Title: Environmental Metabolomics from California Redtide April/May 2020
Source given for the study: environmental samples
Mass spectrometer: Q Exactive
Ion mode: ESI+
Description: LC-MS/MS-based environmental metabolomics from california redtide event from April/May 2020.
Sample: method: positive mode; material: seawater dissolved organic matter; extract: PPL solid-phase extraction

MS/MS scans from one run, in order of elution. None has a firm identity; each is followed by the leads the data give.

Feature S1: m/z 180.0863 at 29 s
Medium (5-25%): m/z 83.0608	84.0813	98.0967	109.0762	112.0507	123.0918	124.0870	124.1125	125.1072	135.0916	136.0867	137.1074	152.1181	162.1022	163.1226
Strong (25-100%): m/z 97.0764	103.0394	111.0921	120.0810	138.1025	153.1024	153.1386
Tentative composition C6H14NO5+. This ion alone may not settle the call.

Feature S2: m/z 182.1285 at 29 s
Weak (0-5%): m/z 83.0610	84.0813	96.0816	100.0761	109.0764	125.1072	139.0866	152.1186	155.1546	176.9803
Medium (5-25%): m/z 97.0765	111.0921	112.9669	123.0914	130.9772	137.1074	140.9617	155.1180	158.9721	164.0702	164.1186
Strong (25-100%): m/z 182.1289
Likely formula C9H15N3O ([M+H]+, ion C9H16N3O+). (p = 0.78).
Fragment ions: 182.1289 = C9H16N3O+ precursor; 164.1186 = C9H14N3+ loss of H2O; 155.1180 = C8H15N2O+ loss of HCN; 152.1186 = C8H14N3+ loss of CH2O; 139.0866 = C7H11N2O+ loss of C2H5N; 137.1074 = C8H13N2+ loss of CH3NO; 125.1072 = C7H13N2+ loss of C2H3NO; 123.0914 = C7H11N2+ loss of C2H5NO; 111.0921 = C6H11N2+ loss of C3H5NO; 109.0764 = C6H9N2+ loss of C3H7NO; 100.0761 = C5H10NO+ loss of C4H6N2; 97.0765 = C5H9N2+ loss of C4H7NO; 96.0816 = C6H10N+ loss of C3H6N2O; 84.0813 = C5H10N+ loss of C4H6N2O; 83.0610 = C4H7N2+ loss of C5H9NO

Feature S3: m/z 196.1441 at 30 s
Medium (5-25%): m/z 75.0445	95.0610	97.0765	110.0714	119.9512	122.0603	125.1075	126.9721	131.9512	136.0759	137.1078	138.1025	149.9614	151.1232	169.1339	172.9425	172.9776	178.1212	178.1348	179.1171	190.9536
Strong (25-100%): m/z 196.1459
Tentative composition C10H18N3O+. This spectrum alone may not be enough to confirm it. (p = 0.74).
Fragment ions: 196.1459 = C10H18N3O+ precursor; 179.1171 = C10H15N2O+ loss of NH3; 178.1348 = C10H16N3+ loss of H2O; 169.1339 = C9H17N2O+ loss of HCN; 151.1232 = C9H15N2+ loss of CH3NO; 138.1025 = C7H12N3+ loss of C3H6O; 137.1078 = C8H13N2+ loss of C2H5NO; 136.0759 = C8H10NO+ loss of C2H8N2; 125.1075 = C7H13N2+ loss of C3H5NO; 122.0603 = C7H8NO+ loss of C3H10N2; 110.0714 = C5H8N3+ loss of C5H10O; 97.0765 = C5H9N2+ loss of C5H9NO; 95.0610 = C5H7N2+

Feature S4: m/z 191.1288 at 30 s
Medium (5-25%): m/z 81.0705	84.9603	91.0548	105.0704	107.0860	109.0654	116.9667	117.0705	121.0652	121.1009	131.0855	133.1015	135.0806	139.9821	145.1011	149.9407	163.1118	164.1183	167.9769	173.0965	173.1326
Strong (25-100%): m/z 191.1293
Precursor loses HCN to 164.1183. By mass alone: 164.1183 C9H14N3+, 163.1118 C11H15O+.

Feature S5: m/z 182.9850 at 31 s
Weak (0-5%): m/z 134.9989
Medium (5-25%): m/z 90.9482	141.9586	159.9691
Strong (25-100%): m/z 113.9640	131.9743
Likely inorganic or metal-containing ion. This scan alone may not settle the call. (p = 0.78)

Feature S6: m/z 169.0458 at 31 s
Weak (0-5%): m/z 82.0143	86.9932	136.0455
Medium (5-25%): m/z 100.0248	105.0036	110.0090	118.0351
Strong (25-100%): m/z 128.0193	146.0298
Likely magnesium adduct ion: MgC5H9N2O3+. (p = 0.93)

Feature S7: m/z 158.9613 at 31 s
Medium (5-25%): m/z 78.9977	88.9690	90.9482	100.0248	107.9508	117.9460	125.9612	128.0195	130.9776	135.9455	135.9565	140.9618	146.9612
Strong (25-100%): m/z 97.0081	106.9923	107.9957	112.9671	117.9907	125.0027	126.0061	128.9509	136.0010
Likely inorganic or metal-containing ion. (p = 0.80)

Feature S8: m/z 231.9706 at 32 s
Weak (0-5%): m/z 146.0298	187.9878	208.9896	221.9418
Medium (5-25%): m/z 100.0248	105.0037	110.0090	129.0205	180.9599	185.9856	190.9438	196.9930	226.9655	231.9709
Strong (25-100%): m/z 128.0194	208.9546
Likely inorganic or metal-containing ion. This scan alone may not settle the call. (p = 0.78)

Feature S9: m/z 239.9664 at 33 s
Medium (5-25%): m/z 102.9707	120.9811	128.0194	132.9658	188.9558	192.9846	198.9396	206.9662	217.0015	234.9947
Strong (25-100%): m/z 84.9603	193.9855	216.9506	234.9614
Likely inorganic or metal-containing ion. (p = 0.80)

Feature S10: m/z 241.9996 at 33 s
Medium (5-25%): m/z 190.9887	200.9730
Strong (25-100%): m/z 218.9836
Likely inorganic or metal-containing ion. (p = 0.80)

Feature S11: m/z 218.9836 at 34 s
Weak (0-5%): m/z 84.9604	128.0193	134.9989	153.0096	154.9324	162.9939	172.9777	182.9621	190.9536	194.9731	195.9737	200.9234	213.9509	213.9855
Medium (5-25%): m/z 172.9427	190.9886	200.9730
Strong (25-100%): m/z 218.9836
Likely inorganic or metal-containing ion. (p = 0.80)

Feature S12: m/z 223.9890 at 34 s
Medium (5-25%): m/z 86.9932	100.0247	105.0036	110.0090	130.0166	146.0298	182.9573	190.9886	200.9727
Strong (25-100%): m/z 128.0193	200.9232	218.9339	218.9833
Likely inorganic or metal-containing ion. This scan alone may not settle the call. (p = 0.78)

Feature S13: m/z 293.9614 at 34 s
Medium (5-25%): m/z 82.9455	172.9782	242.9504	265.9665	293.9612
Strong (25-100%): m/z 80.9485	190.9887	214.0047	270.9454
Likely inorganic or metal-containing ion. (p = 0.80)

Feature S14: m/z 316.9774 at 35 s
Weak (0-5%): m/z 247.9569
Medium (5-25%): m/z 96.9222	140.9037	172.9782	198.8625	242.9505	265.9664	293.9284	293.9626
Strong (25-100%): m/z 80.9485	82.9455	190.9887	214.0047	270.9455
Likely inorganic or metal-containing ion. (p = 0.80)

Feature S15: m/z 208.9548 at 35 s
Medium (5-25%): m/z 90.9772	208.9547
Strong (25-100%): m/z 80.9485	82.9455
Likely inorganic or metal-containing ion. (p = 0.80)

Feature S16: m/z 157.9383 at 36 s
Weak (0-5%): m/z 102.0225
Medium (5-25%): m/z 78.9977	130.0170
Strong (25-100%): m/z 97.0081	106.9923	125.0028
Likely inorganic or metal-containing ion. This scan alone may not settle the call. (p = 0.69)

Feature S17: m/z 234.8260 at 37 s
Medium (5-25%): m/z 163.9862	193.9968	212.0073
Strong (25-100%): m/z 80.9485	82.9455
Likely inorganic or metal-containing ion. (p = 0.80)

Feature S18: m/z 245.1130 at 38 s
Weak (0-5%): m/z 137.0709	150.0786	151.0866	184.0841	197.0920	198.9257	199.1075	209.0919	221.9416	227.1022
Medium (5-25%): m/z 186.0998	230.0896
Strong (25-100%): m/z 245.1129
Likely Palythine, COC1=C(NCC(=O)O)CC(O)(CO)CC1=N (C10H16N2O5, [M+H]+). (p = 0.79).
Fragment ions: 245.1129 = C10H17N2O5+ precursor; 230.0896 = C9H14N2O5+•; 227.1022 = C10H15N2O4+ loss of H2O; 209.0919 = C10H13N2O3+ loss of 2 H2O; 199.1075 = C9H15N2O3+ loss of CH2O2; 197.0920 = C9H13N2O3+ loss of CH4O2; 151.0866 = C8H11N2O+ loss of C2H6O4; 137.0709 = C7H9N2O+
Chance of each structure for C10H16N2O5 [M+H]+: 0.79 Palythine, COC1=C(NCC(=O)O)CC(O)(CO)CC1=N; 0.21 none of these

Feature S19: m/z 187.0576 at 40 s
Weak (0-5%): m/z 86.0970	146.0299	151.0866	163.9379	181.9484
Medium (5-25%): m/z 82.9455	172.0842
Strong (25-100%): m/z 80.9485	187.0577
Tentative composition C6H12NaO5+. This spectrum alone may not be enough to confirm it.

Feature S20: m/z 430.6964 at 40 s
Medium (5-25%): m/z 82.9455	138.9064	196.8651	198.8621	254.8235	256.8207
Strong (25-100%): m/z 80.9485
Likely inorganic or metal-containing ion. (p = 0.80)

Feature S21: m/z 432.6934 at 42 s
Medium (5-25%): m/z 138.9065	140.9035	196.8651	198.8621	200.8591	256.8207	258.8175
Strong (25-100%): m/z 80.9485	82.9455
Likely inorganic or metal-containing ion. (p = 0.80)

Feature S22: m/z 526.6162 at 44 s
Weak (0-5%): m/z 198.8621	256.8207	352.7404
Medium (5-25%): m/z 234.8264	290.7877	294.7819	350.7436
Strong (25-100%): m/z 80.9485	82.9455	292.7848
Likely inorganic or metal-containing ion. (p = 0.80)
